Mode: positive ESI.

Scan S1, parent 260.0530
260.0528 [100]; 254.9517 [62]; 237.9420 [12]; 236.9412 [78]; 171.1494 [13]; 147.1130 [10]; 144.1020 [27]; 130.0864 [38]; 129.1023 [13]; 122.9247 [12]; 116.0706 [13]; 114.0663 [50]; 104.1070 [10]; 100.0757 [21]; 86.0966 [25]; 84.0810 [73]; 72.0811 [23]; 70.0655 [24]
Ion formula C8H15KNO6+; adduct and structure open. This ion alone may not settle the call. RT = 0.3 min

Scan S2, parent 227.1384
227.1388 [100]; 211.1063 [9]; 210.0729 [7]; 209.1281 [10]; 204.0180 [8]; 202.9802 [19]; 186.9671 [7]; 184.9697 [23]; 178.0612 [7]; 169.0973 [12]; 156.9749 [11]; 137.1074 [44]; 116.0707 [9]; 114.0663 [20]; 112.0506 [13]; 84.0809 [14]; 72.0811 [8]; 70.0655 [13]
Ion formula C11H19N2O3+; adduct and structure open. A better scan would help confirm this. RT = 0.3 min

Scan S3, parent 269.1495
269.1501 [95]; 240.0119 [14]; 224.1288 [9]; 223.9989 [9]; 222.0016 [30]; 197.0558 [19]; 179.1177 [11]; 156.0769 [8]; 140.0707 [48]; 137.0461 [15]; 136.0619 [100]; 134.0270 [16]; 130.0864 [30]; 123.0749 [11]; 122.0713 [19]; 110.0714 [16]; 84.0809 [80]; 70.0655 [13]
Best ion formula, uncertain: C13H21N2O4+. This spectrum alone may not be enough to confirm it. RT = 0.3 min

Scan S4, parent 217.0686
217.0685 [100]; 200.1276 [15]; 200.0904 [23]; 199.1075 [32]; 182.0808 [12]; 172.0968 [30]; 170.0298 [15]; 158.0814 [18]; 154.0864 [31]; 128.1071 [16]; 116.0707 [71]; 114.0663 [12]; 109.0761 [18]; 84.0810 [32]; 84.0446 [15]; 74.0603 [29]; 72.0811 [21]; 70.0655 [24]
Small ions: 109.0761 C6H9N2+, 84.0446 C4H6NO+, 74.0603 C3H8NO+, 70.0655 C4H8N+. RT = 0.3 min

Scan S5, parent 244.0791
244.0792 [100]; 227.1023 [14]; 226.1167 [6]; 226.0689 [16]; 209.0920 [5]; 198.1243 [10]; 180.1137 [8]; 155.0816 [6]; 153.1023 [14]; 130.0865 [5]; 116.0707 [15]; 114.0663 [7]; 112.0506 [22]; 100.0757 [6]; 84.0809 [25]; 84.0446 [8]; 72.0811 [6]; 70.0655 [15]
Ion formula C8H15NNaO6+; adduct and structure open. A better scan would help confirm this. RT = 0.3 min

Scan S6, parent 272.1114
272.1120 [100] = C12H18NO6+ precursor; 254.1014 [21] = C12H16NO5+ (loss of H2O); 224.0918 [16] = C11H14NO4+ (loss of CH4O2); 208.0964 [12] = C11H14NO3+ (loss of CH2O2 + H2O); 200.9827 [10]; 199.9864 [9]; 198.9853 [41]; 183.1128 [8]; 168.0655 [7] = C8H10NO3+; 152.0708 [9] = C8H10NO2+; 136.0619 [17]; 130.0864 [7] = C6H12NO2+; 122.0597 [8] = C7H8NO+; 116.0707 [8] = C5H10NO2+; 114.0663 [21]; 87.0442 [14] = C4H7O2+; 84.0810 [18] = C5H10N+; 70.0655 [16] = C4H8N+
Best ion formula, uncertain: C12H18NO6+. This ion alone may not settle the call. (p = 0.57). RT = 0.3 min

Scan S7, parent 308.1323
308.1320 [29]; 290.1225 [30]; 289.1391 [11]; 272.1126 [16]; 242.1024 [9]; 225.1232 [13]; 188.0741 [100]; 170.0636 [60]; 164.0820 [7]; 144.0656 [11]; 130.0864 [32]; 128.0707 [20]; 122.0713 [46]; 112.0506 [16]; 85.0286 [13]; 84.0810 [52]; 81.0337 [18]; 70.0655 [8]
Best ion formula, uncertain: C12H22NO8+. This spectrum alone may not be enough to confirm it. RT = 0.3 min

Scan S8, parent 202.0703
202.0707 [100] = C8H12NO5+ precursor; 198.0030 [14]; 179.9913 [48]; 174.9854 [9]; 156.9748 [14]; 156.1017 [6]; 156.0656 [53] = C7H10NO3+ (loss of CH2O2); 142.0864 [26]; 142.0501 [7] = C6H8NO3+ (loss of C2H4O2); 130.0864 [7] = C6H12NO2+ (loss of C2O3); 128.0706 [34] = C6H10NO2+ (loss of C2H2O3); 116.0707 [19] = C5H10NO2+ (loss of C3H2O3); 114.0663 [47]; 102.0550 [19] = C4H8NO2+; 100.0757 [14] = C5H10NO+; 84.0809 [16] = C5H10N+; 72.0811 [6] = C4H10N+; 70.0655 [11] = C4H8N+
Likely formula C8H11NO5 ([M+H]+, ion C8H12NO5+). Likely class: Carboxylic acids and derivatives. (p = 0.75). RT = 0.3 min

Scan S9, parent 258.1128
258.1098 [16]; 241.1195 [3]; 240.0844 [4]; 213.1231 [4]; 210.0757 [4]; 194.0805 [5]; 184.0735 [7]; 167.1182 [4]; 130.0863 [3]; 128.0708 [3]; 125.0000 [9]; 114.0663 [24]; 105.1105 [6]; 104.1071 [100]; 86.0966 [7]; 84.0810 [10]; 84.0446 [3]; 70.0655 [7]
Candidate ion formulas, none certain: C15H16NO3+ 0.83. If C15H16NO3+: assigned ions: 194.0805 C10H12NO3+, 84.0810 C5H10N+, 70.0655 C4H8N+. RT = 0.3 min

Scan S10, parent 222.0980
222.0951 [11] = C8H16NO6+ precursor; 204.0873 [33] = C8H14NO5+ (loss of H2O); 199.0202 [12]; 186.0763 [36] = C8H12NO4+ (loss of 2 H2O); 168.0657 [24] = C8H10NO3+ (loss of 3 H2O); 144.0657 [55] = C6H10NO3+ (loss of C2H6O3); 140.0820 [12]; 138.0551 [100] = C7H8NO2+ (loss of CH8O4); 126.0551 [79] = C6H8NO2+ (loss of C2H8O4); 123.0554 [14]; 101.0599 [13] = C5H9O2+; 98.0602 [17] = C5H8NO+; 97.0285 [11] = C5H5O2+; 96.0445 [13] = C5H6NO+; 84.0810 [19] = C5H10N+; 84.0446 [32] = C4H6NO+; 70.0655 [19] = C4H8N+; 60.0449 [18] = C2H6NO+
Likely N-acetylglucosamine, CC(=O)NC1C(O)OC(CO)C(O)C1O or a close isomer (C8H15NO6, [M+H]+). Likely class: Organooxygen compounds. (p = 0.72). RT = 0.3 min

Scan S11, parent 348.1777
348.1741 [46] = C14H26N3O7+ precursor; 317.1337 [22] = C13H21N2O7+ (loss of CH5N); 272.1131 [36] = C12H18NO6+ (loss of C2H8N2O); 256.1292 [26] = C11H18N3O4+ (loss of C3H8O3); 173.1288 [19] = C8H17N2O2+; 169.0611 [19] = C7H9N2O3+; 152.0570 [74]; 147.1129 [17] = C6H15N2O2+; 136.0619 [100]; 130.0864 [39] = C6H12NO2+; 130.0499 [22] = C5H8NO3+; 129.1024 [20] = C6H13N2O+; 128.0707 [30] = C6H10NO2+; 114.0664 [17] = C4H8N3O+; 84.0810 [68] = C5H10N+; 84.0447 [22] = C4H6NO+; 81.0337 [21] = C5H5O+; 70.0655 [32] = C4H8N+
Likely formula C14H25N3O7 ([M+H]+, ion C14H26N3O7+). A better scan would help confirm this. (p = 0.82). RT = 0.4 min.
Candidates for C14H25N3O7 [M+H]+, with the chance of each: Leu-Ser-Glu, CC(C)CC(N)C(=O)NC(CO)C(=O)NC(CCC(=O)O)C(=O)O 12%; not listed 88%

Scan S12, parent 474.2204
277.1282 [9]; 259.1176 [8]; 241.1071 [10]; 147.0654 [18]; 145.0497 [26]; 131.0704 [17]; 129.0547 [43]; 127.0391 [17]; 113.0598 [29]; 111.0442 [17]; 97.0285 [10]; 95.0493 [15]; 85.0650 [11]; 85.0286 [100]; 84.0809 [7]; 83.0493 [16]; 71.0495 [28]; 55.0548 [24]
Candidate ion formulas, none certain: C18H36NO13+ 0.24. Small ions: 131.0704 C6H11O3+, 129.0547 C6H9O3+, 113.0598 C6H9O2+, 111.0442 C6H7O2+, 97.0285 C5H5O2+, 95.0493 C6H7O+, 85.0650 C5H9O+, 85.0286 C4H5O2+, 84.0809 C5H10N+, 83.0493 C5H7O+, 71.0495 C4H7O+, 55.0548 C4H7+. RT = 0.4 min

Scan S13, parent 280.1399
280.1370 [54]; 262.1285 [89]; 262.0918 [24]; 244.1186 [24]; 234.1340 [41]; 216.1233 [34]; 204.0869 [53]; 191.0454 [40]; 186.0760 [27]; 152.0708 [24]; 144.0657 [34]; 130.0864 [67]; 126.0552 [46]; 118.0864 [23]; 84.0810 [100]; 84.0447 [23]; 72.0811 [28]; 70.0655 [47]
Candidate ion formulas, none certain: C11H22NO7+ 0.52; C12H26NO2S2+ 0.10. Top candidate: [M+H]+ of C11H21NO7. If C11H22NO7+: peaks explained: 262.1285 C11H20NO6+, 244.1186 C11H18NO5+, 234.1340 C10H20NO5+, 216.1233 C10H18NO4+, 204.0869 C8H14NO5+, 186.0760 C8H12NO4+, 152.0708 C8H10NO2+, 144.0657 C6H10NO3+, 130.0864 C6H12NO2+, 126.0552 C6H8NO2+, 118.0864 C5H12NO2+, 84.0810 C5H10N+, 84.0447 C4H6NO+, 72.0811 C4H10N+, 70.0655 C4H8N+. Losses from the precursor: H2O to 262.1285, 2 H2O to 244.1186, CH2O2 to 234.1340, CH2O2 + H2O to 216.1233. RT = 0.4 min

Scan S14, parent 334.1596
179.0340 [27] = C9H7O4+; 173.1286 [25] = C8H17N2O2+; 167.0818 [23] = C8H11N2O2+; 151.0867 [30] = C8H11N2O+; 144.0657 [26] = C6H10NO3+; 138.0552 [24] = C7H8NO2+; 136.0619 [23]; 130.0864 [47] = C6H12NO2+; 130.0501 [25] = C5H8NO3+; 128.0708 [36] = C6H10NO2+; 125.0712 [28] = C6H9N2O+; 116.0705 [23] = C5H10NO2+; 110.0601 [25] = C6H8NO+; 102.0552 [23] = C4H8NO2+; 84.0810 [100] = C5H10N+; 84.0446 [30] = C4H6NO+; 72.0812 [32] = C4H10N+; 70.0656 [50] = C4H8N+
Best ion formula, uncertain: C13H24N3O7+. A better scan would help confirm this. (p = 0.69). RT = 0.4 min

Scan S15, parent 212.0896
212.0895 [100] = C8H15NNaO4+ precursor; 195.1125 [26]; 195.0751 [11]; 194.0809 [39]; 184.0951 [9] = C7H15NNaO3+ (loss of CO); 168.0656 [10]; 167.1179 [8]; 165.1125 [10]; 152.0707 [8] = C8H10NO2+ (loss of H5NaO2); 126.0550 [44] = C6H8NO2+ (loss of C2H7NaO2); 125.0711 [8]; 116.0706 [9] = C5H10NO2+ (loss of C3H5NaO2); 114.0663 [7]; 110.0599 [9] = C6H8NO+; 108.0444 [29] = C6H6NO+; 87.0442 [56] = C4H7O2+; 84.0810 [16] = C5H10N+; 70.0655 [41] = C4H8N+
Likely formula C8H15NO4 ([M+Na]+, ion C8H15NNaO4+). Likely class: Carboxylic acids and derivatives. This ion alone may not settle the call. (p = 0.87). RT = 0.4 min

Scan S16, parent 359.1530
324.1078 [26]; 306.0964 [16]; 299.1238 [16]; 282.0961 [19] = C11H17NNaO6+ (loss of CH7N3O); 265.1168 [17] = C11H18N2NaO4+ (loss of CH6N2O3); 185.0922 [31] = C8H13N2O3+; 142.0978 [15] = C6H12N3O+; 130.0864 [30] = C6H12NO2+; 129.1023 [16] = C6H13N2O+; 128.0709 [20] = C6H10NO2+; 116.0707 [52] = C5H10NO2+; 115.0867 [16] = C5H11N2O+; 114.0663 [23] = C4H8N3O+; 86.0965 [20] = C5H12N+; 84.0810 [84] = C5H10N+; 81.0337 [19] = C5H5O+; 72.0810 [18] = C4H10N+; 70.0655 [100] = C4H8N+
Best ion formula, uncertain: C12H24N4NaO7+. This ion alone may not settle the call. (p = 0.53). RT = 0.4 min

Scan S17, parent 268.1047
268.1038 [8] = C10H14N5O4+ precursor; 197.0558 [11] = C8H9N2O4+ (loss of C2H5N3); 140.0706 [8] = C7H10NO2+; 137.0662 [5]; 137.0460 [9] = C5H5N4O+; 136.0619 [100] = C5H6N5+ protonated adenine; 130.0864 [4]; 84.0810 [10] = C5H10N+
[M+H]+ of C10H13N5O4, probably Adenosine, Nc1ncnc2c1ncn2C1OC(CO)C(O)C1O. Likely class: Purine nucleosides. (p = 0.71). RT = 0.4 min.
Candidates for C10H13N5O4 [M+H]+, with the chance of each: Adenosine, Nc1ncnc2c1ncn2C1OC(CO)C(O)C1O 71%; not listed 29%

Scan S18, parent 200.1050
200.1030 [100] = C8H14N3O3+ precursor; 182.0929 [64] = C8H12N3O2+ (loss of H2O); 182.0452 [19]; 181.0967 [9]; 173.1286 [16]; 154.0976 [43] = C7H12N3O+ (loss of CH2O2); 154.0861 [9]; 138.1026 [11] = C7H12N3+ (loss of CH2O3); 130.0863 [12] = C6H12NO2+ (loss of C2H2N2O); 126.0550 [11] = C6H8NO2+ (loss of C2H6N2O); 125.0710 [11] = C6H9N2O+ (loss of C2H5NO2); 114.0663 [15] = C4H8N3O+ (loss of C4H6O2); 108.0444 [10] = C6H6NO+ (loss of C2H8N2O2); 87.0442 [10] = C4H7O2+; 84.0810 [23] = C5H10N+; 84.0446 [11] = C4H6NO+; 72.0812 [9] = C4H10N+; 70.0655 [27] = C4H8N+
Likely formula C8H13N3O3 ([M+H]+, ion C8H14N3O3+). (p = 0.76). RT = 0.4 min

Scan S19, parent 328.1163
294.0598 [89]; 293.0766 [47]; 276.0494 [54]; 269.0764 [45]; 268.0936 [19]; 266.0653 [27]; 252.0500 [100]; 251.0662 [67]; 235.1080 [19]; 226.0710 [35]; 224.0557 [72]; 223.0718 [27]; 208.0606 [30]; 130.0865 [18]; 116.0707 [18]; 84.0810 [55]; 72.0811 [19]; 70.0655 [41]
Likely metal adduct ion. (p = 0.56). RT = 0.4 min

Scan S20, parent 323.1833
305.1124 [7]; 265.1375 [3]; 264.1342 [25] = C13H18N3O3+ (loss of CH5N3); 238.1553 [6] = C12H20N3O2+ (loss of C2H3N3O); 219.0768 [4] = C11H11N2O3+; 176.0707 [3]; 150.0551 [2]; 130.0863 [5] = C6H12NO2+; 127.0867 [40] = C6H11N2O+; 112.0506 [5] = C4H6N3O+; 101.1074 [3]; 86.0966 [3]; 84.0810 [14] = C5H10N+; 81.0338 [7] = C5H5O+; 72.0811 [3]; 70.0655 [4] = C4H8N+; 60.0561 [100]; 58.0656 [8] = C3H8N+
Best ion formula, uncertain: C14H23N6O3+. (p = 0.58). RT = 0.4 min

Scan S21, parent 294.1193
276.1457 [7]; 276.1096 [9]; 258.1335 [4]; 248.1492 [10]; 230.1389 [8]; 186.0762 [18] = C8H12NO4+; 168.0657 [22] = C8H10NO3+; 144.1020 [5] = C7H14NO2+; 144.0656 [22] = C6H10NO3+; 139.0586 [8]; 138.0551 [100] = C7H8NO2+; 132.1020 [5] = C6H14NO2+; 126.0550 [29] = C6H8NO2+; 98.0601 [7] = C5H8NO+; 96.0445 [4] = C5H6NO+; 86.0966 [6] = C5H12N+; 84.0810 [8] = C5H10N+; 84.0446 [9] = C4H6NO+
[M+H]+ of C11H19NO8; best candidate, uncertain: N-Acetylmuramic Acid, CC(=O)NC1C(O)OC(CO)C(O)C1OC(C)C(=O)O. Likely class: Organooxygen compounds. (p = 0.62). RT = 0.4 min.
Candidates for C11H19NO8 [M+H]+, with the chance of each: N-Acetylmuramic Acid, CC(=O)NC1C(O)OC(CO)C(O)C1OC(C)C(=O)O 69%; not listed 31%

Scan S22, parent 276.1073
276.1078 [5] = C11H18NO7+ precursor; 232.0716 [4]; 186.0762 [11] = C8H12NO4+ (loss of C3H6O3); 176.0819 [7]; 168.0657 [19] = C8H10NO3+; 144.0656 [22] = C6H10NO3+; 139.0587 [8]; 138.0551 [100] = C7H8NO2+; 130.1228 [4] = C7H16NO+; 126.0551 [28] = C6H8NO2+; 112.0757 [12] = C6H10NO+; 98.0601 [9] = C5H8NO+; 97.0286 [4]; 96.0445 [6] = C5H6NO+; 86.0966 [5] = C5H12N+; 84.0810 [11] = C5H10N+; 84.0446 [12] = C4H6NO+; 70.0655 [14] = C4H8N+
[M+H-H2O]+ of C11H19NO8, probably N-Acetylmuramic Acid, CC(=O)NC1C(O)OC(CO)C(O)C1OC(C)C(=O)O. Likely class: Organooxygen compounds. (p = 0.74). RT = 0.4 min.
Candidates, with the chance of each: N-Acetylmuramic Acid, CC(=O)NC1C(O)OC(CO)C(O)C1OC(C)C(=O)O as [M+H-H2O]+ 74%; CC(O)=NC1C2OCC(O2)C(O)C1OC(C)C(=O)O as [M+H]+ 13%; not listed 13%

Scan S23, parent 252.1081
252.1093 [3] = C10H14N5O3+ precursor; 235.1065 [2]; 207.0764 [5]; 172.0393 [4]; 161.0711 [5] = C9H9N2O+ (loss of CH5N3O2); 137.0663 [5]; 137.0462 [4] = C5H5N4O+; 136.0619 [100] = C5H6N5+; 118.0651 [2]; 117.0546 [7] = C5H9O3+; 99.0442 [3]; 87.0442 [2]; 84.0810 [5] = C5H10N+
[M+H]+ of C10H13N5O3; best candidate, uncertain: Deoxyadenosine, Nc1ncnc2c1ncn2C1CC(O)C(CO)O1. (p = 0.54). RT = 0.4 min.
Candidates for C10H13N5O3 [M+H]+, with the chance of each: Deoxyadenosine, Nc1ncnc2c1ncn2C1CC(O)C(CO)O1 54%; 5'-deoxyadenosine, CC1OC(n2cnc3c(N)ncnc32)C(O)C1O 5%; not listed 41%

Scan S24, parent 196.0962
196.0967 [67] = C10H14NO3+ precursor; 179.0816 [15]; 172.9534 [6]; 152.0707 [4]; 150.0550 [5] = C8H8NO2+ (loss of C2H6O); 133.0760 [4]; 126.0220 [100]; 122.0600 [3]; 118.0322 [4]; 111.0634 [4]; 110.0601 [60] = C6H8NO+ (loss of C4H6O2); 108.0115 [4]; 101.0598 [6] = C5H9O2+ (loss of C5H5NO); 96.0445 [10] = C5H6NO+; 87.0442 [48] = C4H7O2+; 84.0810 [8] = C5H10N+; 81.0337 [4] = C5H5O+; 71.0495 [16] = C4H7O+
Likely formula C10H13NO3 ([M+H]+, ion C10H14NO3+). (p = 0.85). RT = 0.4 min

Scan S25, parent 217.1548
217.1551 [29] = C10H21N2O3+ precursor; 200.1282 [14] = C10H18NO3+ (loss of NH3); 200.0918 [54]; 171.1493 [12] = C9H19N2O+ (loss of CH2O2); 154.0864 [44] = C8H12NO2+ (loss of C2H9NO); 147.1130 [13] = C6H15N2O2+ (loss of C4H6O); 130.0863 [68] = C6H12NO2+ (loss of C4H9NO); 129.1023 [43] = C6H13N2O+ (loss of C4H8O2); 126.0914 [24] = C7H12NO+ (loss of C3H9NO2); 116.0707 [32] = C5H10NO2+; 112.0757 [15] = C6H10NO+; 87.0442 [11] = C4H7O2+; 86.0965 [13] = C5H12N+; 86.0602 [60] = C4H8NO+; 84.0810 [100] = C5H10N+; 74.0604 [11] = C3H8NO+; 72.0811 [12] = C4H10N+; 70.0655 [19] = C4H8N+
Likely formula C10H20N2O3 ([M+H]+, ion C10H21N2O3+). Likely class: Carboxylic acids and derivatives. (p = 0.90). RT = 0.4 min.
Candidates for C10H20N2O3 [M+H]+, with the chance of each: Lys-C4:0, CCCC(=O)NC(CCCCN)C(=O)O 12%; not listed 88%

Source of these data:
Source: Mus musculus
Acquired on: Q Exactive
Study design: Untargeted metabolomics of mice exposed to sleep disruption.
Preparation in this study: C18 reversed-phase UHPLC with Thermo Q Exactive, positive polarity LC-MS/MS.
Sample: strain: C57BL/6N; treatment: sleep disruption (group not specified); method: C18 reversed-phase UHPLC, positive mode, Q Exactive
Study: ONR MouseStudy
Repository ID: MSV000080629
